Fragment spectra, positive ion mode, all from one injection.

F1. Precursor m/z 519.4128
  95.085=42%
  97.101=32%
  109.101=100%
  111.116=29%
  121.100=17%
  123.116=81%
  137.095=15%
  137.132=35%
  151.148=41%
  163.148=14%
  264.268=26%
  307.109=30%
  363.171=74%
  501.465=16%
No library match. Formula: undetermined. Fragments with one fitting formula: 151.148 C11H19+, 137.132 C10H17+, 123.116 C9H15+, 109.101 C8H13+, 95.085 C7H11+. Eluted at 47.1 min.

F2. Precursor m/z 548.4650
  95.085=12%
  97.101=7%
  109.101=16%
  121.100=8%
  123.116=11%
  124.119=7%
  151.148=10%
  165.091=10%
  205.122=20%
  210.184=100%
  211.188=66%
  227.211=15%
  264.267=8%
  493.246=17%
Ion formula probably C34H62NO4+. A better scan would help confirm this. Confidence 0.70. Eluted at 47.4 min.

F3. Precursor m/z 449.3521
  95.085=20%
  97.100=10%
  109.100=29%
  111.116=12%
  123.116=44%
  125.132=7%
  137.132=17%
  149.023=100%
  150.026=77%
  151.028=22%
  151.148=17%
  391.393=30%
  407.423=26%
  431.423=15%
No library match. Formula: undetermined. Fragments with one fitting formula: 151.148 C11H19+, 137.132 C10H17+, 123.116 C9H15+, 109.100 C8H13+, 95.085 C7H11+. Eluted at 46.6 min.

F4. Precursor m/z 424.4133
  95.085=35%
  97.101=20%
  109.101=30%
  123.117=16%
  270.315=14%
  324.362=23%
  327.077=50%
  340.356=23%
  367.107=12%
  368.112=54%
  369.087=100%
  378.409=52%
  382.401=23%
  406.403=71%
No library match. Formula: undetermined. Precursor loses H2O to 406.403, CH2O2 to 378.409. Fragments with one fitting formula: 123.117 C9H15+, 109.101 C8H13+, 97.101 C7H13+, 95.085 C7H11+. Eluted at 48.4 min.

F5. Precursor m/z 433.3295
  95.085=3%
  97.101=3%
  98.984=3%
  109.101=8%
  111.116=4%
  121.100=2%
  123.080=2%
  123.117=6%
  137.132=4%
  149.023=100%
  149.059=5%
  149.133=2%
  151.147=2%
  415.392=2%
Assigned ions: 149.023 C8H5O3+, 123.117 C9H15+, 109.101 C8H13+. Ion C27H45O4+, likely [M+H]+ of C27H44O4; structure open. Confidence 0.85. Eluted at 46.6 min.

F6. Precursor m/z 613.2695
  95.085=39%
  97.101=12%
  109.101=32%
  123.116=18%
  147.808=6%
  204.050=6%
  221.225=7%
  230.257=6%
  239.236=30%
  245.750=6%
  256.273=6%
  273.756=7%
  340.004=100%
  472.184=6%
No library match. Formula: undetermined. Fragments with one fitting formula: 123.116 C9H15+, 109.101 C8H13+, 97.101 C7H13+, 95.085 C7H11+. Eluted at 48.9 min.

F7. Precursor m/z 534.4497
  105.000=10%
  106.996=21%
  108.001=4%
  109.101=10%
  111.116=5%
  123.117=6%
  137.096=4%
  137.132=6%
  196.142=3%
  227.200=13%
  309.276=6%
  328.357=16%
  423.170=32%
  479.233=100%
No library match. Formula: undetermined. Fragments with one fitting formula: 137.132 C10H17+, 123.117 C9H15+, 109.101 C8H13+. Eluted at 48.7 min.

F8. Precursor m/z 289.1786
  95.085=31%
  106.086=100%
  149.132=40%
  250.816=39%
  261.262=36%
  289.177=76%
Ion formula probably C18H25O3+. A better scan would help confirm this. Eluted at 46.7 min.

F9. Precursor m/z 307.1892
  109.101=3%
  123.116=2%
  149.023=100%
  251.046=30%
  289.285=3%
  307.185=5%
Ion C18H27O4+, likely [M+H]+ of C18H26O4; structure open. Likely class: Benzene and substituted derivatives. Confidence 1.00. Eluted at 46.3 min.
Ranked candidates for C18H26O4 [M+H]+: Dipentyl phthalate, CCCCCOC(=O)c1ccccc1C(=O)OCCCCC: 30%; Diisopentyl phthalate, CC(C)CCOC(=O)c1ccccc1C(=O)OCCC(C)C: 4%; 1-O-butyl 2-O-hexyl benzene-1,2-dicarboxylate, CCCCCCOC(=O)c1ccccc1C(=O)OCCCC: 3%; other: 63%

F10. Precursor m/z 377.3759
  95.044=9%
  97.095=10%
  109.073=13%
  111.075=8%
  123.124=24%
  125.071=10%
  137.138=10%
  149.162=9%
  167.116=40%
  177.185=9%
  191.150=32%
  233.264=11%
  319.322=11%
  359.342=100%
Ion formula probably C26H49O+. A better scan would help confirm this. Much of the strong signal is not assigned to this ion. Eluted at 46.8 min.

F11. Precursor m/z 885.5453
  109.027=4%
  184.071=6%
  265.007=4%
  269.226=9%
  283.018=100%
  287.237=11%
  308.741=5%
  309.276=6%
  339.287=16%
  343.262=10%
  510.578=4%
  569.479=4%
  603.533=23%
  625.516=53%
Ion formula probably C47H82O13P+. A better scan would help confirm this. Confidence 0.79. Eluted at 47.3 min.

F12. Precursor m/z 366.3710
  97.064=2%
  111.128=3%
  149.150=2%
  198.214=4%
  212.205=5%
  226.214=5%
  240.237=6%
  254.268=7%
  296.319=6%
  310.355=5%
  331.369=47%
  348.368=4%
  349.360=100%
Ion formula C24H48NO+; adduct and structure open. A better scan would help confirm this. Much of the strong signal is not assigned to this ion. Eluted at 47.0 min.

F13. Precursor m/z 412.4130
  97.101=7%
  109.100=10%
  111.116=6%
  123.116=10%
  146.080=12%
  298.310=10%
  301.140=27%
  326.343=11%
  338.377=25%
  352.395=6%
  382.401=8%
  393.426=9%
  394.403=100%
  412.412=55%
Ion formula probably C26H54NO2+. A better scan would help confirm this. Confidence 0.79. Eluted at 47.0 min.

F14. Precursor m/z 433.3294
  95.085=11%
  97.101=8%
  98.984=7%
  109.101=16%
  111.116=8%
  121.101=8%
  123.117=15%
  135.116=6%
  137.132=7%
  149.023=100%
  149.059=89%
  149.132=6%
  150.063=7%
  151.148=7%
Fragments: 149.059 C9H9O2+, 149.023 C8H5O3+, 123.117 C9H15+, 111.116 C8H15+, 109.101 C8H13+, 95.085 C7H11+. Ion C27H45O4+, likely [M+H]+ of C27H44O4; structure open. Confidence 0.83. Eluted at 49.2 min.

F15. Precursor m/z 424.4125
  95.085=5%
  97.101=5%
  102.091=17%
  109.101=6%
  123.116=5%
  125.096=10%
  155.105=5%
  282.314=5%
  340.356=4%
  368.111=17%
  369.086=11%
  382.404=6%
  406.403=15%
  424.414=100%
Ion formula probably C27H54NO2+. A better scan would help confirm this. Confidence 0.81. Eluted at 47.3 min.

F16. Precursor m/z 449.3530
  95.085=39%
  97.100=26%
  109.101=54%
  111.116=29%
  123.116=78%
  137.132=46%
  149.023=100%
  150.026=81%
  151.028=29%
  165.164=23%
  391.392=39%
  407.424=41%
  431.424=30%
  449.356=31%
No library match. Formula: undetermined. Fragments with one fitting formula: 137.132 C10H17+, 123.116 C9H15+, 111.116 C8H15+, 109.101 C8H13+, 95.085 C7H11+. Eluted at 48.8 min.

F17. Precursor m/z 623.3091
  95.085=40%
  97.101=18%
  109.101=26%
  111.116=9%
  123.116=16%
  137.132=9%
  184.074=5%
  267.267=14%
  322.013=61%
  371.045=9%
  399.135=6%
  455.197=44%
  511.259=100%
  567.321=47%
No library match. Formula: undetermined. Fragments with one fitting formula: 123.116 C9H15+, 111.116 C8H15+, 109.101 C8H13+, 97.101 C7H13+, 95.085 C7H11+. Eluted at 46.4 min.

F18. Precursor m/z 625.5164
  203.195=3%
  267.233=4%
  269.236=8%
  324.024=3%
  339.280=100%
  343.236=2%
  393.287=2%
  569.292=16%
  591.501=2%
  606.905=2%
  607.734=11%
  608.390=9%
Ion formula C41H69O4+; adduct and structure open. A better scan would help confirm this. Much of the strong signal is not assigned to this ion. Eluted at 47.1 min.

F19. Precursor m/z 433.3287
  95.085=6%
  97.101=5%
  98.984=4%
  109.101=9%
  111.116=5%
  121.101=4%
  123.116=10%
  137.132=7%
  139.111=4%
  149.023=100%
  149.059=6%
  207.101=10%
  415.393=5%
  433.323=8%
Fragment formulas: 207.101 C12H15O3+, 149.023 C8H5O3+, 123.116 C9H15+, 109.101 C8H13+. Ion C27H45O4+, likely [M+H]+ of C27H44O4; structure open. Likely class: Benzene and substituted derivatives. Confidence 0.84. Eluted at 47.8 min.

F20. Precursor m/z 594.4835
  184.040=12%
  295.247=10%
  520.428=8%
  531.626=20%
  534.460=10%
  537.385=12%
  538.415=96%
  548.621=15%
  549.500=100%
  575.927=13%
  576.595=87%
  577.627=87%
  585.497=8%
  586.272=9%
Ion formula C32H69NO6P+; adduct and structure open. A better scan would help confirm this. Eluted at 49.1 min.

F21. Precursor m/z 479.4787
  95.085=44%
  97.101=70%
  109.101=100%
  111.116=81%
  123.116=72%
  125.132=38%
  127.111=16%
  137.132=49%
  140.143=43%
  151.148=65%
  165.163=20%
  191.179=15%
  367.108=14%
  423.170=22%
A weak lead: FA 32:1, C32H62O2, [M+H]+. A better scan would help confirm this. Confidence 0.52. Eluted at 47.9 min.

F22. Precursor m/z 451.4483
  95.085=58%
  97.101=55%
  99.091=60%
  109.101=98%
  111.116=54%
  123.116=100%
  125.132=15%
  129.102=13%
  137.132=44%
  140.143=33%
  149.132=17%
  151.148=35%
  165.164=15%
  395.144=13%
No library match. Formula: undetermined. Fragments with one fitting formula: 123.116 C9H15+, 109.101 C8H13+, 99.091 C5H11N2+, 97.101 C7H13+, 95.085 C7H11+. Eluted at 47.9 min.

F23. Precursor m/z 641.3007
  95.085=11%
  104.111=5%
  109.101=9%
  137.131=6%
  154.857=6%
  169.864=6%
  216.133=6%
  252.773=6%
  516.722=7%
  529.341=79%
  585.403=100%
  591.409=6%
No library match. Formula: undetermined. Fragments with one fitting formula: 137.131 C10H17+, 109.101 C8H13+, 95.085 C7H11+. Eluted at 49.0 min.

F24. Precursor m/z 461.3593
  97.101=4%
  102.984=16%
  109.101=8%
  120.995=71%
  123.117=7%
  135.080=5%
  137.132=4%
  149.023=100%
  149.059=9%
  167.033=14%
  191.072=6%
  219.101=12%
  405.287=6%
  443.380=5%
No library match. Formula: undetermined. Fragments with one fitting formula: 135.080 C9H11O+, 123.117 C9H15+, 109.101 C8H13+. Eluted at 46.6 min.

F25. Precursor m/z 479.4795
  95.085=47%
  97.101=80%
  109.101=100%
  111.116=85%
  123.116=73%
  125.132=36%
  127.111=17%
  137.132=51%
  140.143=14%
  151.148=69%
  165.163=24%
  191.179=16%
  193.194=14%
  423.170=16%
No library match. Formula: undetermined. Fragments with one fitting formula: 151.148 C11H19+, 123.116 C9H15+, 111.116 C8H15+, 109.101 C8H13+, 97.101 C7H13+. Eluted at 49.1 min.

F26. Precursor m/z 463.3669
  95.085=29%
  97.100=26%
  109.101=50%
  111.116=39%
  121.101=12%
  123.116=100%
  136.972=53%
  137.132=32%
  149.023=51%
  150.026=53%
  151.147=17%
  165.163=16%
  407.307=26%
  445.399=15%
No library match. Formula: undetermined. Fragments with one fitting formula: 137.132 C10H17+, 123.116 C9H15+, 111.116 C8H15+, 109.101 C8H13+, 95.085 C7H11+. Eluted at 48.0 min.

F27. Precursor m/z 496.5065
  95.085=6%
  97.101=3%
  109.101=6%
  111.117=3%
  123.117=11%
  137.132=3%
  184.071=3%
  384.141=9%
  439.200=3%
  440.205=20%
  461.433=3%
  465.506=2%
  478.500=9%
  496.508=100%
Ion formula C32H66NO2+; adduct and structure open. A better scan would help confirm this. Eluted at 48.7 min.

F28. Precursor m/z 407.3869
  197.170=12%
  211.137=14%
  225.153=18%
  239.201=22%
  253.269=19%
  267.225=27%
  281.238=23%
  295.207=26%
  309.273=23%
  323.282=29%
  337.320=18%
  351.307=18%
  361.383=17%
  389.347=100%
Ion formula C27H51O2+; adduct and structure open. A better scan would help confirm this. Much of the strong signal is not assigned to this ion. Eluted at 49.1 min.

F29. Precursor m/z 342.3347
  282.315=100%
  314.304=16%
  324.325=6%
Fragments: 324.325 C21H42NO+, 314.304 C19H40NO2+, 282.315 C19H40N+. Ion C21H44NO2+, likely [M+H]+ of C21H43NO2; structure open. Confidence 0.85. Eluted at 46.8 min.
Ranked candidates for C21H43NO2 [M+H]+: 3-(octadecylamino)propanoic acid, CCCCCCCCCCCCCCCCCCNCCC(=O)O: 28%; other: 72%

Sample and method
Species: Homo sapiens
MS platform: LTQ Orbitrap Velos
Method: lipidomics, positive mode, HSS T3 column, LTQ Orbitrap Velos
Extract: MPLEx chloroform phase (lipids)
Time: 36 h
Material: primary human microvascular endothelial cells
Treatment: mock infection
Dataset: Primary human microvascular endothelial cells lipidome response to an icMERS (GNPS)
Tags: omics, lipidomics, MERS-CoV
